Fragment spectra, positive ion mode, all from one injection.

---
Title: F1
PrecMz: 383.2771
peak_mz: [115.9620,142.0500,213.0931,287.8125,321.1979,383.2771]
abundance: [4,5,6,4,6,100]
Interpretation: Best ion formula, uncertain: C22H39O5+. This scan alone may not settle the call. RT 7.5 min.

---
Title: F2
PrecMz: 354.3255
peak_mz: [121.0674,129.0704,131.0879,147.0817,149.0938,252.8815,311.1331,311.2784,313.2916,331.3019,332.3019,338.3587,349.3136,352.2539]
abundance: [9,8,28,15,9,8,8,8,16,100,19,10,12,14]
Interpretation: By mass alone: 129.0704 C10H9+. RT 7.5 min.

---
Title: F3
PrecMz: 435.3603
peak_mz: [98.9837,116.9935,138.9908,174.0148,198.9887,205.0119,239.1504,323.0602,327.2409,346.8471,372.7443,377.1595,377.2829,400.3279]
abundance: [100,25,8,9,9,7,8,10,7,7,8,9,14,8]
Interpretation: [M+H]+ of C24H51O4P; a weak lead is Tris(2-ethylhexyl)phosphate, CCCCC(CC)COP(=O)(OCC(CC)CCCC)OCC(CC)CCCC or something close to it. Class: Organic phosphoric acids and derivatives. RT 7.5 min.
Structure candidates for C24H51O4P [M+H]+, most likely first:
Tris(2-ethylhexyl)phosphate, CCCCC(CC)COP(=O)(OCC(CC)CCCC)OCC(CC)CCCC 39%
trioctyl phosphate, CCCCCCCCOP(=O)(OCCCCCCCC)OCCCCCCCC 3%
not listed 58%
Peak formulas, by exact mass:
377.2829 C20H42O4P+ (loss of C4H10)
98.9837 H4O4P+

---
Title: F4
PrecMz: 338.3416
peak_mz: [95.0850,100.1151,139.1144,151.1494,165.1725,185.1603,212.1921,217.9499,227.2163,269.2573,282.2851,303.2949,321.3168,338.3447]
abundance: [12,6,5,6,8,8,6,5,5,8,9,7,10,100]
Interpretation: By mass alone: 95.0850 C7H11+. RT 7.7 min.

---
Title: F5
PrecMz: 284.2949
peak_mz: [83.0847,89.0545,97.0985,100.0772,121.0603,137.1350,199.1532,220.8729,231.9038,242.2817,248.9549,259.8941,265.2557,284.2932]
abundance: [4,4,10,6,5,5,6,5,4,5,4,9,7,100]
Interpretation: The ion is C18H38NO+. RT 7.7 min.

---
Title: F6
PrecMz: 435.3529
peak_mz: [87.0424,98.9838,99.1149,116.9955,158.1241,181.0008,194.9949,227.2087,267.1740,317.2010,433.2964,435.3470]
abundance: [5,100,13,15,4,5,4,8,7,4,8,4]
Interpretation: Best ion formula, uncertain: C24H48N2NaO3+. This scan alone may not settle the call. RT 7.7 min.
Structure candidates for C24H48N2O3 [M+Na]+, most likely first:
2-amino-6-(octadecanoylamino)hexanoic acid, CCCCCCCCCCCCCCCCCC(=O)NCCCCC(N)C(=O)O 23%
not listed 77%

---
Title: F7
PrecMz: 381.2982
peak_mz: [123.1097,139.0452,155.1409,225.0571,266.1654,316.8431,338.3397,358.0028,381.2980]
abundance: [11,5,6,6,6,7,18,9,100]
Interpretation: Best ion formula, uncertain: C23H41O4+. This scan alone may not settle the call. RT 7.8 min.

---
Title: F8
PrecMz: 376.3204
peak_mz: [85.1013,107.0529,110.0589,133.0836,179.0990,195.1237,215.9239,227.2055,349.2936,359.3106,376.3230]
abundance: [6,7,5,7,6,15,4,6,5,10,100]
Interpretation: Best ion formula, uncertain: C24H42NO2+. RT 7.9 min.

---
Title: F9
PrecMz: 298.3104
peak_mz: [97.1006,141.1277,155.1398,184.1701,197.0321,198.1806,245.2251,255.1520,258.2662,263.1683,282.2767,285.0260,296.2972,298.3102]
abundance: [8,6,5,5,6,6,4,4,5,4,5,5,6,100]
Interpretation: The ion is C19H40NO+. RT 7.9 min.

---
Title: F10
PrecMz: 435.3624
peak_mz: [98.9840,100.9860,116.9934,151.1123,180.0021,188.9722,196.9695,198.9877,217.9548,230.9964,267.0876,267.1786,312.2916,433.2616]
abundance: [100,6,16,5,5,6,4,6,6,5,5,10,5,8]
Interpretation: Best ion formula, uncertain: C24H52O4P+. RT 8.0 min.
Structure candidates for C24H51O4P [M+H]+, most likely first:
Tris(2-ethylhexyl)phosphate, CCCCC(CC)COP(=O)(OCC(CC)CCCC)OCC(CC)CCCC 26%
not listed 74%
Peak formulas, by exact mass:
151.1123 C10H15O+
98.9840 H4O4P+

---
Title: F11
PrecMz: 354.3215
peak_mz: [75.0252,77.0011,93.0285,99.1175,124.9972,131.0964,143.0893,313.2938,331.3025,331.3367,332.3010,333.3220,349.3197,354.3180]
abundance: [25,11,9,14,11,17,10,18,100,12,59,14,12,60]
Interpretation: By mass alone: 99.1175 C7H15+. RT 8.1 min.

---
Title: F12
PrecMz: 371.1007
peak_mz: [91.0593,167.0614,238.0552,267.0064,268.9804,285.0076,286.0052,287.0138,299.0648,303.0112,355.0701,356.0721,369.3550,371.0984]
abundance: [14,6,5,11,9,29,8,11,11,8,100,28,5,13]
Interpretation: Likely siloxane background ion. RT 8.1 min.

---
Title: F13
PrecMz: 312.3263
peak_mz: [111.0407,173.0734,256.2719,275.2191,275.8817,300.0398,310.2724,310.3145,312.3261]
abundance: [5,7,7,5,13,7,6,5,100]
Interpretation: Best ion formula, uncertain: C20H42NO+. This scan alone may not settle the call. RT 8.3 min.

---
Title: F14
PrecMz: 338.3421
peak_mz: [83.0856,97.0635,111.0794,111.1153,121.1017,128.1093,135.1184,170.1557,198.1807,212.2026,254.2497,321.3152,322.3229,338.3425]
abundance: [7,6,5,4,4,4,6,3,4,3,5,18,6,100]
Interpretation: The ion is C22H44NO+. This scan alone may not settle the call. RT 8.4 min.

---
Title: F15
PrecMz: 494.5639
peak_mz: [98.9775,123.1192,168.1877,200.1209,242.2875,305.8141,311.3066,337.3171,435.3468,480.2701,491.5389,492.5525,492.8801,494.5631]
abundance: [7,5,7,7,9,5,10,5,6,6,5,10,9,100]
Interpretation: Best ion formula, uncertain: C34H72N+. This scan alone may not settle the call. RT 8.5 min.

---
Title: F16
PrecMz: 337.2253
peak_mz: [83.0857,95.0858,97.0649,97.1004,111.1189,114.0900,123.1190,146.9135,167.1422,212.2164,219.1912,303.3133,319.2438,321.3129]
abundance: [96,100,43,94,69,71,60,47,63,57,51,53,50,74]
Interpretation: By mass alone: 97.1004 C7H13+, 97.0649 C6H9O+, 95.0858 C7H11+, 83.0857 C6H11+. RT 8.5 min.

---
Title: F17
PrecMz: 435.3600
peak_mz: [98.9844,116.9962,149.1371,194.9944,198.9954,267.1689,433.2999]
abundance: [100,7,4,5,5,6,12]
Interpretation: [M+H]+ of C24H51O4P; a weak lead is Tris(2-ethylhexyl)phosphate, CCCCC(CC)COP(=O)(OCC(CC)CCCC)OCC(CC)CCCC or something close to it. Class: Organic phosphoric acids and derivatives. This scan alone may not settle the call. RT 8.5 min.
Structure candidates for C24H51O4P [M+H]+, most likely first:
Tris(2-ethylhexyl)phosphate, CCCCC(CC)COP(=O)(OCC(CC)CCCC)OCC(CC)CCCC 35%
trioctyl phosphate, CCCCCCCCOP(=O)(OCCCCCCCC)OCCCCCCCC 3%
didodecyl hydrogen phosphate, CCCCCCCCCCCCOP(=O)(O)OCCCCCCCCCCCC 3%
not listed 59%
Peak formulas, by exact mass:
98.9844 H4O4P+

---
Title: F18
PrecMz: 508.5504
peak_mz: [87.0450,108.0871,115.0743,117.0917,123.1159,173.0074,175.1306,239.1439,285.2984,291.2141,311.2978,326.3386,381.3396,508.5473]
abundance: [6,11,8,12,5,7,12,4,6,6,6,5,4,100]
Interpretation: By mass alone: 123.1159 C9H15+, 117.0917 C6H13O2+. RT 8.6 min.

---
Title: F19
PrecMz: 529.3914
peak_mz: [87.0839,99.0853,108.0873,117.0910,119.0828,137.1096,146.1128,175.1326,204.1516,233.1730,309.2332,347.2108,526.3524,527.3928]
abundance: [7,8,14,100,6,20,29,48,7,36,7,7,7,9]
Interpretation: Best ion formula, uncertain: C33H53O5+. This scan alone may not settle the call. RT 8.6 min.
Peak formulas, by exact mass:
233.1730 C12H25O4+
175.1326 C9H19O3+
117.0910 C6H13O2+

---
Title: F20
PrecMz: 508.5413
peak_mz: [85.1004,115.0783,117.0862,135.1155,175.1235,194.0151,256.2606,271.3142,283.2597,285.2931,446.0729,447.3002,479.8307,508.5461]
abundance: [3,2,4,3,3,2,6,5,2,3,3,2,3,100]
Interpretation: Best ion formula, uncertain: C34H70NO+. This scan alone may not settle the call. RT 8.6 min.

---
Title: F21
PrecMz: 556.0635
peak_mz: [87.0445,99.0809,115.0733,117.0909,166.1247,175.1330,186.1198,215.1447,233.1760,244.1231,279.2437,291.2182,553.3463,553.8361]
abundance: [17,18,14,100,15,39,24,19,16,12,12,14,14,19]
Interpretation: By mass alone: 99.0809 C6H11O+, 87.0445 C4H7O2+. RT 8.8 min.

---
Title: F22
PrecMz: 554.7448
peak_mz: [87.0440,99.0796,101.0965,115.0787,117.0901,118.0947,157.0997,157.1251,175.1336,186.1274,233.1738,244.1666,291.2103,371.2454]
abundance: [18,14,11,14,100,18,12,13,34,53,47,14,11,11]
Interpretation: By mass alone: 101.0965 C6H13O+, 87.0440 C4H7O2+. RT 8.8 min.

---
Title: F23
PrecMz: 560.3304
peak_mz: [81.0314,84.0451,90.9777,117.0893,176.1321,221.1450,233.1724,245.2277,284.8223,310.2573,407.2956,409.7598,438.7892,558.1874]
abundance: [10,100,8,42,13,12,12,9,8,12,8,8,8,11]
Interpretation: By mass alone: 84.0451 C4H6NO+. Possible markers: 84.0451 (glutamate or glutamine fragment). RT 8.9 min.

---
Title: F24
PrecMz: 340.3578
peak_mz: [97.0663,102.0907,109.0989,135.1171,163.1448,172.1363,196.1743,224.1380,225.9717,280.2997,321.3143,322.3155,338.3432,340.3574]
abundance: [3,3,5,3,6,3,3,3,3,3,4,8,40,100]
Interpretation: Best ion formula, uncertain: C22H46NO+. RT 8.9 min.

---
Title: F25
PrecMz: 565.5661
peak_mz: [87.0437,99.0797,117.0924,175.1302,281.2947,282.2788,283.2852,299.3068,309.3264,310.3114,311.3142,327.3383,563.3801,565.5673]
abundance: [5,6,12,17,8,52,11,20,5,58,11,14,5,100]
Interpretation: Likely N-[2-(hexadecanoylamino)ethyl]octadecanamide, CCCCCCCCCCCCCCCCCC(=O)NCCNC(=O)CCCCCCCCCCCCCCC or a close isomer (C36H72N2O2, [M+H]+). Class: Fatty Acyls. RT 8.9 min.
Structure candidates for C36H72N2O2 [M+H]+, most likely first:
N-[2-(hexadecanoylamino)ethyl]octadecanamide, CCCCCCCCCCCCCCCCCC(=O)NCCNC(=O)CCCCCCCCCCCCCCC 74%
not listed 26%
Peak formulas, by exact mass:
565.5673 C36H73N2O2+ (precursor)
327.3383 C20H43N2O+
310.3114 C20H40NO+
309.3264 C20H41N2+
299.3068 C18H39N2O+
282.2788 C18H36NO+
281.2947 C18H37N2+
99.0797 C6H11O+
87.0437 C4H7O2+

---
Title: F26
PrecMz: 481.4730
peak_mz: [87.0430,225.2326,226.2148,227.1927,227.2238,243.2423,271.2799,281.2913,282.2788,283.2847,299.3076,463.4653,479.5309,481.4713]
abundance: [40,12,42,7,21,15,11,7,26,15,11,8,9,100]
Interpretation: The ion is C30H61N2O2+. This scan alone may not settle the call. RT 9.1 min.

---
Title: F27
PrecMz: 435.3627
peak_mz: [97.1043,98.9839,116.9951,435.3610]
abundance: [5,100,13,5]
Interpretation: [M+H]+ of C24H51O4P; best candidate, uncertain: Tris(2-ethylhexyl)phosphate, CCCCC(CC)COP(=O)(OCC(CC)CCCC)OCC(CC)CCCC. Class: Organic phosphoric acids and derivatives. RT 9.1 min.
Structure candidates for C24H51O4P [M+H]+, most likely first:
Tris(2-ethylhexyl)phosphate, CCCCC(CC)COP(=O)(OCC(CC)CCCC)OCC(CC)CCCC 67%
dodecyl dihexyl phosphate, CCCCCCCCCCCCOP(=O)(OCCCCCC)OCCCCCC 5%
not listed 28%
Peak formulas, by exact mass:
435.3610 C24H52O4P+ (precursor)
98.9839 H4O4P+

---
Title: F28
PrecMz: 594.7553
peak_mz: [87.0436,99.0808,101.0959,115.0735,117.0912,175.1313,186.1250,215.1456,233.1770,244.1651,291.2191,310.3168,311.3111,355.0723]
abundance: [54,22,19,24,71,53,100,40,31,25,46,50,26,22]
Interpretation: By mass alone: 117.0912 C6H13O2+, 99.0808 C6H11O+, 87.0436 C4H7O2+. RT 9.1 min.

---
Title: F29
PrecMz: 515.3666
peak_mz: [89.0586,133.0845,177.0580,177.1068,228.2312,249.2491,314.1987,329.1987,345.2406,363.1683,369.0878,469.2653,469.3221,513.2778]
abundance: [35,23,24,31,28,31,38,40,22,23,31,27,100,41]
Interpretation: Precursor loses C2H6O to 469.3221. By mass alone: 89.0586 C4H9O2+. Possible markers: 89.0586 (polyethylene glycol unit). RT 9.1 min.

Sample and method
Acquired on: maXis
Study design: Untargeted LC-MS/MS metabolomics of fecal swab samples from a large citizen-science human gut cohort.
Run type: blank
Title: AmericanGut3K dataset
